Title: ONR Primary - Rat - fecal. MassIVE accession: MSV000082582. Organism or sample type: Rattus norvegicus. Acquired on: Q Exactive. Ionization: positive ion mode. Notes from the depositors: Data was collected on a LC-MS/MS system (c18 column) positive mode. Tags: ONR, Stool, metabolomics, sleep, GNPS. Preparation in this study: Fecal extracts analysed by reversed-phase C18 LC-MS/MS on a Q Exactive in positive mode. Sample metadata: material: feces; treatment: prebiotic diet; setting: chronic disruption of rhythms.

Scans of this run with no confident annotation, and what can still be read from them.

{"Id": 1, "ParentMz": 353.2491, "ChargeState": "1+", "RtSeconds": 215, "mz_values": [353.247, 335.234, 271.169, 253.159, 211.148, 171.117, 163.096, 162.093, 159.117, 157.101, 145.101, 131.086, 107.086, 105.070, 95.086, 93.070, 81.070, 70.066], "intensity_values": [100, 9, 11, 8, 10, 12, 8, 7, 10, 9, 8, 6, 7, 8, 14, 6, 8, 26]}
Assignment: Fragments with one fitting formula: 171.117 C13H15+, 159.117 C12H15+, 145.101 C11H13+, 131.086 C10H11+, 107.086 C8H11+, 105.070 C8H9+, 95.086 C7H11+, 93.070 C7H9+, 81.070 C6H9+, 70.066 C4H8N+. Often a marker: 70.066 (proline immonium); isomers are possible.

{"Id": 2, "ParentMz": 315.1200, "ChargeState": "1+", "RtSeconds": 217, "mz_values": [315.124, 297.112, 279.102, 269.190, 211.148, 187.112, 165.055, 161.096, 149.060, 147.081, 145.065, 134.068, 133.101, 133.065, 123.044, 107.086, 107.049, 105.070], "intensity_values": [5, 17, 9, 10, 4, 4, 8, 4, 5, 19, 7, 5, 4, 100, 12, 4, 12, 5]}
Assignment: Tentative composition C16H20NaO5+. Another ion of the same compound would help confirm this.
Fragment ions: 315.124 C16H20NaO5+ precursor | 165.055 C9H9O3+ | 149.060 C9H9O2+ | 147.081 C10H11O+ | 145.065 C10H9O+ | 133.101 C10H13+ | 133.065 C9H9O+ | 123.044 C7H7O2+ | 107.049 C7H7O+ | 105.070 C8H9+

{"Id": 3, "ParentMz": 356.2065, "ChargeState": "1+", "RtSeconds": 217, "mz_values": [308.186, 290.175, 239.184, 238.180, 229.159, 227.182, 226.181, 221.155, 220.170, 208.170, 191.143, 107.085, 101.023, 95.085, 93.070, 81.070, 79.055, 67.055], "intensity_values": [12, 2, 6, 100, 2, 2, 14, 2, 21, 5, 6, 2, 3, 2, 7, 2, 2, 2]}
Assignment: C18H30NO6+; most likely C18H29NO6 as [M+H]+. No structure assigned.
Fragment ions: 308.186 C17H26NO4+ (loss of CH4O2) | 238.180 C14H24NO2+ | 226.181 C13H24NO2+ | 220.170 C14H22NO+ | 208.170 C13H22NO+ | 191.143 C13H19O+ | 93.070 C7H9+

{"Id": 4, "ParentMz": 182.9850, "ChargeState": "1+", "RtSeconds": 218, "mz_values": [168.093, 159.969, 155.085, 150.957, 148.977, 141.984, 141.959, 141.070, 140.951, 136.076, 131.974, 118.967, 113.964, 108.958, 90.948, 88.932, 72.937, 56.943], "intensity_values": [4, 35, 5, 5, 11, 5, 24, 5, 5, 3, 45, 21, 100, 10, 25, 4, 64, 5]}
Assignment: Likely inorganic or metal-containing ion.

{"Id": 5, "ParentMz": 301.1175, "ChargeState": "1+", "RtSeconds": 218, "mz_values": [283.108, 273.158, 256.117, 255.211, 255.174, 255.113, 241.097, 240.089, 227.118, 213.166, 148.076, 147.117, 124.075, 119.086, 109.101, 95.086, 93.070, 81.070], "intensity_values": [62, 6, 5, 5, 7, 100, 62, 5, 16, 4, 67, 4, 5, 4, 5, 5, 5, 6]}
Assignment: C16H17N2O4+; most likely C16H16N2O4 as [M+H]+. No structure assigned.
Structure candidates for C16H16N2O4 [M+H]+, most likely first: 5% C=CC1=C(C)C(=CC2=C(C)C(=CCC(=O)O)C(=O)N2)NC1=O (in silico) | 5% C=CC1=C(C)C(=O)NC1=CC1=C(C)C(=CCC(=O)O)C(=O)N1 (in silico) | 90% other
Fragment ions: 283.108 C16H15N2O3+ (loss of H2O) | 255.113 C15H15N2O2+ (loss of CH2O2) | 241.097 C14H13N2O2+ (loss of C2H4O2) | 227.118 C14H15N2O+ (loss of C2H2O3) | 148.076 C9H10NO+ | 124.075 C7H10NO+ | 119.086 C9H11+ | 109.101 C8H13+ | 95.086 C7H11+ | 93.070 C7H9+ | 81.070 C6H9+

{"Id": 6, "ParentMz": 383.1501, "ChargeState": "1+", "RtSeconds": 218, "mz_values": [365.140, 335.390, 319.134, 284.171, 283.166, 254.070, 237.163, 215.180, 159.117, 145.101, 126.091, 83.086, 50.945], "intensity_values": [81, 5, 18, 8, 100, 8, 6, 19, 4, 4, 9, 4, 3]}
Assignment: Tentative composition C17H28NaO6S+.
Fragment ions: 365.140 C17H26NaO5S+ (loss of H2O) | 319.134 C16H24NaO3S+ (loss of CH2O2 + H2O) | 215.180 C16H23+ | 159.117 C12H15+ | 145.101 C11H13+ | 83.086 C6H11+

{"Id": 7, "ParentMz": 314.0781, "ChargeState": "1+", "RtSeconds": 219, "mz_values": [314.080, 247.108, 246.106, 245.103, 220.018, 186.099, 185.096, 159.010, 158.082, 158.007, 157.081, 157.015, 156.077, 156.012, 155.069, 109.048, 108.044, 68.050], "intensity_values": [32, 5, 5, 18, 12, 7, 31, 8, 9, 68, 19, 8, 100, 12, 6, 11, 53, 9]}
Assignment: Fragments with one fitting formula: 156.077 C6H10N3O2+, 108.044 C6H6NO+, 68.050 C4H6N+.

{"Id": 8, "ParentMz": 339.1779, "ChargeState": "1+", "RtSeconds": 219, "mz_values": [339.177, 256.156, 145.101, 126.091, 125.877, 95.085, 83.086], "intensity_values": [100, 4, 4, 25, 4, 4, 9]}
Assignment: Fragments with one fitting formula: 145.101 C11H13+, 126.091 C7H12NO+, 95.085 C7H11+, 83.086 C6H11+.

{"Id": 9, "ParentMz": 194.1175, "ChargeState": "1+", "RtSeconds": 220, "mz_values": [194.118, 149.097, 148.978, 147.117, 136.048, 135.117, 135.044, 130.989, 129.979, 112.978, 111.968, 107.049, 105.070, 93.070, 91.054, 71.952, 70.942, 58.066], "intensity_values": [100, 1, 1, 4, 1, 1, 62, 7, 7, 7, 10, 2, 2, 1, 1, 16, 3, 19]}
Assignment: C11H16NO2+; most likely C11H16NO2 as [M]+. No structure assigned.
Structure candidates for C11H16NO2 [M]+, most likely first: 48% (4-carboxyphenyl)methyl-trimethylazanium, C[N+](C)(C)Cc1ccc(C(=O)O)cc1 | 3% (3-carboxyphenyl)methyl-trimethylazanium, C[N+](C)(C)Cc1cccc(C(=O)O)c1 | 49% other
Fragment ions: 194.118 C11H16NO2+ precursor | 135.044 C8H7O2+ (loss of C3H9N) | 58.066 C3H8N+

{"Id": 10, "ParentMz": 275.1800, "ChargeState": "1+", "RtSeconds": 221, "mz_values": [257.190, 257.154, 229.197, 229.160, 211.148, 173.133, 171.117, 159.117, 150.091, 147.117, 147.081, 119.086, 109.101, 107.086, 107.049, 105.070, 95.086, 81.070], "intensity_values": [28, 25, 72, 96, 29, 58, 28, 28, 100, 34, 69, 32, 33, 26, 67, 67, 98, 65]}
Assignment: Fragments with one fitting formula: 171.117 C13H15+, 119.086 C9H11+, 109.101 C8H13+, 105.070 C8H9+, 95.086 C7H11+, 81.070 C6H9+.

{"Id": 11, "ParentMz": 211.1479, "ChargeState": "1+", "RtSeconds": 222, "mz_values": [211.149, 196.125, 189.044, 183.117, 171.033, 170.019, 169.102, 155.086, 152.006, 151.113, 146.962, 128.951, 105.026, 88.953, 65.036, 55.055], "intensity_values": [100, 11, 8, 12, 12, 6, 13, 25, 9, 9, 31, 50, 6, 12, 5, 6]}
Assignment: Ion formula C16H19+; adduct and structure open. A better scan would help confirm this.

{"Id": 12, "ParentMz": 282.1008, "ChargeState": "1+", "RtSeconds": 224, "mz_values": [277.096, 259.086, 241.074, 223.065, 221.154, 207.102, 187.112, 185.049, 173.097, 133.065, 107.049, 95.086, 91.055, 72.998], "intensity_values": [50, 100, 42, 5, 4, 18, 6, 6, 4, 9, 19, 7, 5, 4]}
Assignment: Likely metal adduct ion. A better scan would help confirm this.

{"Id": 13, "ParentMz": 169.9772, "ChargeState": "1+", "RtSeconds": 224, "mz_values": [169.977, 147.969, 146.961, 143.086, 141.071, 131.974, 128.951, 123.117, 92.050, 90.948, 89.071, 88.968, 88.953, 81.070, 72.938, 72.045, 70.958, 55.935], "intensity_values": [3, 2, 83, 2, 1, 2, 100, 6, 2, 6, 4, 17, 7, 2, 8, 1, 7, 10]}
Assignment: Likely inorganic or metal-containing ion.

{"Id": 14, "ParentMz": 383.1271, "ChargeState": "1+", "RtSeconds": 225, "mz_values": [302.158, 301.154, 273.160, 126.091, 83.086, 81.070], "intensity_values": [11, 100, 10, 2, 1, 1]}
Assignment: Ranked ion formulas (unconfirmed): C17H23N2O6S+ (83% of fragment height). If right, neutral C17H22N2O6S, [M+H]+. If C17H23N2O6S+: main product ions: 301.154 C17H21N2O3+, 273.160 C16H21N2O2+.

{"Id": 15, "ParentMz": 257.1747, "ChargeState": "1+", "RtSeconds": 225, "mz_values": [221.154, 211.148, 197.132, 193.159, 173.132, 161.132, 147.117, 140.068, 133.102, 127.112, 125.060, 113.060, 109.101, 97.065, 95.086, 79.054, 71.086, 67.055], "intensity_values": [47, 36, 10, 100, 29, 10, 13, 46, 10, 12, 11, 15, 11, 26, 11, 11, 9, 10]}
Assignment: C14H25O4+; most likely C14H24O4 as [M+H]+. No structure assigned.
Fragment ions: 221.154 C14H21O2+ (loss of 2 H2O) | 193.159 C13H21O+ (loss of CH2O2 + H2O) | 173.132 C13H17+ (loss of CH8O4) | 161.132 C12H17+ (loss of C2H8O4) | 147.117 C11H15+ | 133.102 C10H13+ | 127.112 C8H15O+ | 125.060 C7H9O2+ | 113.060 C6H9O2+ | 109.101 C8H13+ | 97.065 C6H9O+ | 95.086 C7H11+ | 79.054 C6H7+ | 71.086 C5H11+ | 67.055 C5H7+
